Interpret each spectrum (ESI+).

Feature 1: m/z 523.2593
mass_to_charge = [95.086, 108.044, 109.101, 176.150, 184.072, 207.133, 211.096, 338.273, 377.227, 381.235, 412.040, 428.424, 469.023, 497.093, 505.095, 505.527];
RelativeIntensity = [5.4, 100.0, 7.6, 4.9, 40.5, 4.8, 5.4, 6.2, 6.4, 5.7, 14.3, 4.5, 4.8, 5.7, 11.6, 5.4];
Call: Small ions: 109.101 C8H13+, 108.044 C6H6NO+, 95.086 C7H11+. Retention 0.7 min.

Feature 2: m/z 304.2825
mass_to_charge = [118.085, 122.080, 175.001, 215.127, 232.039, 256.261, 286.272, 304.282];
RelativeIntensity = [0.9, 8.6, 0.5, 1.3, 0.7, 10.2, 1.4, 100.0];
ann = ["C5H12NO2+ (loss of C12H26O)", "C4H12NO3+ (loss of C13H26)", "", "", "", "C16H34NO+ (loss of CH4O2)", "C17H36NO2+ (loss of H2O)", "precursor"]
Call: [M+H]+ of C17H37NO3; a weak lead is N,N-bis(2-hydroxyethyl)tridecan-1-amine oxide, CCCCCCCCCCCCC[N+]([O-])(CCO)CCO or something close to it. Estimated probability 0.52. Retention 0.7 min.
Chance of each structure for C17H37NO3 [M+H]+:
N,N-bis(2-hydroxyethyl)tridecan-1-amine oxide, CCCCCCCCCCCCC[N+]([O-])(CCO)CCO 0.39
not listed 0.61

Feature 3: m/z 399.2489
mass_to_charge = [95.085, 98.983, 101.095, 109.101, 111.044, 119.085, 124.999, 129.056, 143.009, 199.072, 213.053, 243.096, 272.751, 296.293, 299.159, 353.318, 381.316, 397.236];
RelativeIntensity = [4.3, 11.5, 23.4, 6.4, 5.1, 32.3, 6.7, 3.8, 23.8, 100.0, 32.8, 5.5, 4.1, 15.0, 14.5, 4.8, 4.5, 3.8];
ann = ["C7H11+", "H4O4P+", "C6H13O+", "C8H13+", "C6H7O2+", "C9H11+", "C2H6O4P+", "", "C2H8O5P+", "C6H16O5P+", "", "C8H20O6P+ (loss of C10H20O)", "", "", "C12H28O6P+ (loss of C6H12O)", "", "", ""]
Call: [M+H]+ of C18H39O7P; best candidate, uncertain: Tri(butoxyethyl)phosphate, CCCCOCCOP(=O)(OCCOCCCC)OCCOCCCC. Estimated probability 0.61. Retention 0.8 min.
Chance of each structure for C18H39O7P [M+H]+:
Tri(butoxyethyl)phosphate, CCCCOCCOP(=O)(OCCOCCCC)OCCOCCCC 0.61
tris[1-(2-methylpropoxy)ethyl] phosphate, CC(C)COC(C)OP(=O)(OC(C)OCC(C)C)OC(C)OCC(C)C 0.05
tris[2-(2-methylpropoxy)ethyl] phosphate, CC(C)COCCOP(=O)(OCCOCC(C)C)OCCOCC(C)C 0.03
not listed 0.31

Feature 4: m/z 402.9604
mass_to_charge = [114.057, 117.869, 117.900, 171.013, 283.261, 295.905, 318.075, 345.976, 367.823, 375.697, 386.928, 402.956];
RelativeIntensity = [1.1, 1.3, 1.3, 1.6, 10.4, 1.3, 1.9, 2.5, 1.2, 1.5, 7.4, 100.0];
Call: Reads as inorganic or metal-containing ion. A better scan would help confirm this. Estimated probability 0.78. Retention 0.8 min.

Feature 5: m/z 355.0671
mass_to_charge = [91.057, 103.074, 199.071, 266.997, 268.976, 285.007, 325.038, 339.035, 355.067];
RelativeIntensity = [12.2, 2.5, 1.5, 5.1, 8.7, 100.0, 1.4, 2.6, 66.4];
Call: Reads as siloxane background ion. Estimated probability 0.95. Retention 1.1 min.

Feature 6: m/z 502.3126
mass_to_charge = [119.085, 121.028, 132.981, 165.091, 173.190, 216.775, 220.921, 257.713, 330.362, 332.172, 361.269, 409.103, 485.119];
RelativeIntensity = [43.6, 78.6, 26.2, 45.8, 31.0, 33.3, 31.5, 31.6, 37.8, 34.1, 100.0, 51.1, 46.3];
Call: Best ion formula, uncertain: C29H44NO6+. A better scan would help confirm this. Retention 1.4 min.

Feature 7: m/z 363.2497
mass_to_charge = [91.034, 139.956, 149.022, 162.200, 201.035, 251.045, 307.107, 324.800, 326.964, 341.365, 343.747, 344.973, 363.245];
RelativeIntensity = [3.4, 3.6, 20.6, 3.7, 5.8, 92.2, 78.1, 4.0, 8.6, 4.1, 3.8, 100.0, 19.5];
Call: Best ion formula, uncertain: C22H35O4+. Much of the strong signal is not assigned to this ion. Retention 1.6 min.

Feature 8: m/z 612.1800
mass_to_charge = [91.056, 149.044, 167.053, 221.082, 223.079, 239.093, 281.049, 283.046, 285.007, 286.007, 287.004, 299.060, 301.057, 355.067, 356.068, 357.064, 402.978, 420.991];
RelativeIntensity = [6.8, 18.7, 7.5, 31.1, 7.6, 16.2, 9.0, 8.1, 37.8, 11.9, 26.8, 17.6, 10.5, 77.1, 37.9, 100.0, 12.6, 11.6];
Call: Reads as siloxane background ion. A better scan would help confirm this. Estimated probability 0.93. Retention 1.6 min.

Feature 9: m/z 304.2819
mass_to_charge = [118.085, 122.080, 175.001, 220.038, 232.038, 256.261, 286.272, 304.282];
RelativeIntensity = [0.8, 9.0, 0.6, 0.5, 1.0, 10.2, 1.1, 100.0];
ann = ["C5H12NO2+ (loss of C12H26O)", "C4H12NO3+ (loss of C13H26)", "", "", "", "C16H34NO+ (loss of CH4O2)", "C17H36NO2+ (loss of H2O)", "precursor"]
Call: [M+H]+ of C17H37NO3; a weak lead is N,N-bis(2-hydroxyethyl)tridecan-1-amine oxide, CCCCCCCCCCCCC[N+]([O-])(CCO)CCO or something close to it. Estimated probability 0.52. Retention 1.8 min.
Chance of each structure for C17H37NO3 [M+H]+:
N,N-bis(2-hydroxyethyl)tridecan-1-amine oxide, CCCCCCCCCCCCC[N+]([O-])(CCO)CCO 0.39
not listed 0.61

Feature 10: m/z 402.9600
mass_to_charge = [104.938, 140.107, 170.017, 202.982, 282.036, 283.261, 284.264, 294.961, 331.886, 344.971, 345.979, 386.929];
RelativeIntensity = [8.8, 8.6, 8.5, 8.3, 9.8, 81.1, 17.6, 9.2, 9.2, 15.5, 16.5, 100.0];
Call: Reads as inorganic or metal-containing ion. A better scan would help confirm this. Estimated probability 0.78. Retention 1.8 min.

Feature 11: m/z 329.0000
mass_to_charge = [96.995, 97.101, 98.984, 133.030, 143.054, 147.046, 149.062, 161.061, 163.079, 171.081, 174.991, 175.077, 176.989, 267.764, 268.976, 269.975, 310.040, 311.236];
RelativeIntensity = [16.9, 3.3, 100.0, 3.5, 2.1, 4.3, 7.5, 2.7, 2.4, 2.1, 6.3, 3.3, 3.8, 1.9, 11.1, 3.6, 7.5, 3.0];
ann = ["CH5O3S+", "", "C2H4KO2+", "", "", "C6H11O2S+ (loss of C4H3KN2O2S)", "C6H13O2S+ (loss of C4HKN2O2S)", "", "", "", "", "", "", "", "", "", "", ""]
Call: [M+K]+ of C10H14N2O4S2; a weak lead is sultiame, NS(=O)(=O)c1ccc(N2CCCCS2(=O)=O)cc1 or something close to it. Estimated probability 0.50. Retention 2.0 min.
Chance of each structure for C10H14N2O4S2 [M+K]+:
sultiame, NS(=O)(=O)c1ccc(N2CCCCS2(=O)=O)cc1 0.43
not listed 0.57

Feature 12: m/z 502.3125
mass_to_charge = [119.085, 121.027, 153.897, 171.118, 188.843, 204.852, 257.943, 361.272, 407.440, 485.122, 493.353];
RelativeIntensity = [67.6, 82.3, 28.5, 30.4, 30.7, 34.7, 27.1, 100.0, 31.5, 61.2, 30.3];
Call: Best ion formula, uncertain: C29H44NO6+. A better scan would help confirm this. Retention 2.5 min.

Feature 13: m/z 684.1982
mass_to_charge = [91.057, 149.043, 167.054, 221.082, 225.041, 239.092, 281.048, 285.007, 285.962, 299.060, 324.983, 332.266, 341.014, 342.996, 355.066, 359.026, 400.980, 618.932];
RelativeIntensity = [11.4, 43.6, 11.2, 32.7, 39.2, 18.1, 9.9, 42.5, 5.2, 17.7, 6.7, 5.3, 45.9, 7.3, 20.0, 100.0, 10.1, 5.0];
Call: Reads as siloxane background ion. Estimated probability 0.95. Retention 2.5 min.

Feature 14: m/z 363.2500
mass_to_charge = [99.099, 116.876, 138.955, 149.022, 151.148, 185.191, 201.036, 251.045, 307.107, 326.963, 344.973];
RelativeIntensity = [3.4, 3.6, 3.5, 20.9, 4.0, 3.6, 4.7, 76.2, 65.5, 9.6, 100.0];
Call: Best ion formula, uncertain: C22H35O4+. Much of the strong signal is not assigned to this ion. Retention 2.6 min.

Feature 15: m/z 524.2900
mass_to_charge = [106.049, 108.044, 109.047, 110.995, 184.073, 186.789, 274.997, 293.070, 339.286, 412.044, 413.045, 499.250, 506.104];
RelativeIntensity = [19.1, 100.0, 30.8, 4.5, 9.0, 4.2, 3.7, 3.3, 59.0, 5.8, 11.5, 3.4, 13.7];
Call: Small ions: 108.044 C6H6NO+, 106.049 C3H8NO3+. Retention 2.8 min.

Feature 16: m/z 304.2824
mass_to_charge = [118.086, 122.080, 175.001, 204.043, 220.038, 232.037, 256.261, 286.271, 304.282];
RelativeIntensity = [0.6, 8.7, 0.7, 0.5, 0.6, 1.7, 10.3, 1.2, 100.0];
ann = ["C5H12NO2+ (loss of C12H26O)", "C4H12NO3+ (loss of C13H26)", "", "", "", "", "C16H34NO+ (loss of CH4O2)", "C17H36NO2+ (loss of H2O)", "precursor"]
Call: [M+H]+ of C17H37NO3; a weak lead is N,N-bis(2-hydroxyethyl)tridecan-1-amine oxide, CCCCCCCCCCCCC[N+]([O-])(CCO)CCO or something close to it. Estimated probability 0.66. Retention 2.8 min.
Chance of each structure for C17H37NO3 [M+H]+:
N,N-bis(2-hydroxyethyl)tridecan-1-amine oxide, CCCCCCCCCCCCC[N+]([O-])(CCO)CCO 0.66
CC(C)CCCCCCCCCC[N+]([O-])(CCO)CCO (in silico) 0.03
not listed 0.31

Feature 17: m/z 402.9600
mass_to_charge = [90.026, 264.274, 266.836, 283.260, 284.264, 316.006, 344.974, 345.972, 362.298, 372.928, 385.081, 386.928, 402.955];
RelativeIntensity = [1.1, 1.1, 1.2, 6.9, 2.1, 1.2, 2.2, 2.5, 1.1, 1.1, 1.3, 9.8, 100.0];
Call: Reads as inorganic or metal-containing ion. A better scan would help confirm this. Estimated probability 0.78. Retention 2.9 min.

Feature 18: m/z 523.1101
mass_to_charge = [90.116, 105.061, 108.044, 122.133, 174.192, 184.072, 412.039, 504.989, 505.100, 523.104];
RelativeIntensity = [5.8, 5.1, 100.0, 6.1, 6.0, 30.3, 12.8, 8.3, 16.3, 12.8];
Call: Neutral losses: H2O to 505.100. Small ions: 108.044 C6H6NO+. Retention 2.9 min.

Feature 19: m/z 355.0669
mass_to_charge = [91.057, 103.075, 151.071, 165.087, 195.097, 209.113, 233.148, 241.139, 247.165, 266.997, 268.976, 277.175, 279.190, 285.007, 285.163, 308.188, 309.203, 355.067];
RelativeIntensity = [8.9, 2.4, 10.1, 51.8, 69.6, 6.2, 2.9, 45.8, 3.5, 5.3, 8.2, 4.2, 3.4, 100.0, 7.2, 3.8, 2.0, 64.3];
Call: Reads as siloxane background ion. Estimated probability 0.95. Retention 5.7 min.

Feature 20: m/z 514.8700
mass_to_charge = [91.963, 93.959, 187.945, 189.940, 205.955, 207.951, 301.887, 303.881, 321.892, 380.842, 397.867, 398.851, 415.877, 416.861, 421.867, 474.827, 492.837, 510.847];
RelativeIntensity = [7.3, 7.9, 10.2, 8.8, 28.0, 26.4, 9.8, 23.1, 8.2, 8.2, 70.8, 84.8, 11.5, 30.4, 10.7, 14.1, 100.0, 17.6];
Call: Reads as inorganic or metal-containing ion. Estimated probability 0.80. Retention 5.8 min.

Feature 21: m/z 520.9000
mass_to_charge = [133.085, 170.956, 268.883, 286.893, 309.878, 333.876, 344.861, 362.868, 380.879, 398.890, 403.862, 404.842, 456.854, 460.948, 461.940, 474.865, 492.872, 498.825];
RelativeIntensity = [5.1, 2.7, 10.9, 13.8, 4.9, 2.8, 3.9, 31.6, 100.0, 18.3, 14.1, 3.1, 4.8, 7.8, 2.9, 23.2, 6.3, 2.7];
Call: Reads as inorganic or metal-containing ion. Estimated probability 0.80. Retention 5.8 min.

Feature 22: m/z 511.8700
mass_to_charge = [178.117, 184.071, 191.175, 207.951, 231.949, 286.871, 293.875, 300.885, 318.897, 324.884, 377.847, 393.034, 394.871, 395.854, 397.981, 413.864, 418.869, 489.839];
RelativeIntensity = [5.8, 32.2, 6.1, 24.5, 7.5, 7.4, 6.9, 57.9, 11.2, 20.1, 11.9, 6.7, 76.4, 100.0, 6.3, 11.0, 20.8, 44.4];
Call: Reads as inorganic or metal-containing ion. Estimated probability 0.80. Retention 6.2 min.

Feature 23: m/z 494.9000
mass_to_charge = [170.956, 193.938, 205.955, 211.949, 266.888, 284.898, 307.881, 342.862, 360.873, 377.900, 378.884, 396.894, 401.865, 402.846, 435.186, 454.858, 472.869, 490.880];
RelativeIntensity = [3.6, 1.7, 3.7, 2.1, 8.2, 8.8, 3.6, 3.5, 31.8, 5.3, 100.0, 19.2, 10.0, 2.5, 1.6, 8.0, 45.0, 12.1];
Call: Reads as inorganic or metal-containing ion. Estimated probability 0.80. Retention 6.4 min.

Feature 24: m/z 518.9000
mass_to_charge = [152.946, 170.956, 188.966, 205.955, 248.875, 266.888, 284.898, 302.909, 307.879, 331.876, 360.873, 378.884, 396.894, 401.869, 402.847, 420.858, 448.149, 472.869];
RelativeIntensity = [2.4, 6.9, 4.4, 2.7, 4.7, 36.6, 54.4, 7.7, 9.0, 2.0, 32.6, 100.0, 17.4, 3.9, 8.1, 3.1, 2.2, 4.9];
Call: Reads as inorganic or metal-containing ion. Estimated probability 0.80. Retention 6.5 min.

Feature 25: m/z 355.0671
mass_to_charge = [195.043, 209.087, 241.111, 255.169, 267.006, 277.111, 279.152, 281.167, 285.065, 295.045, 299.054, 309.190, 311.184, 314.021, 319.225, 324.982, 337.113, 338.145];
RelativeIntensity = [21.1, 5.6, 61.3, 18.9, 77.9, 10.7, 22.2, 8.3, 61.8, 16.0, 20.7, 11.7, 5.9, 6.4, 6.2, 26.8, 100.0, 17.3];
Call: Reads as siloxane background ion. A better scan would help confirm this. Estimated probability 0.93. Retention 6.8 min.

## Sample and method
Sample origin: Homo sapiens
Acquired on: LTQ Orbitrap Velos
Preparation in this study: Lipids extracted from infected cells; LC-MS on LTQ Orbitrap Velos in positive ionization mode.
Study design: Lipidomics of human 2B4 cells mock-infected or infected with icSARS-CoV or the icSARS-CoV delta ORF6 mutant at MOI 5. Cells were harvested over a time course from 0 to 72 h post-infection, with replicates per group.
Dose: MOI 5
Treatment: icSARS-CoV infection
Method: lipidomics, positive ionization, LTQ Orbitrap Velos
Strain: 2B4
Time: 24 h post-infection
Material: cells
Title: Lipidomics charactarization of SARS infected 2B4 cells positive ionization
Keywords: proteomics
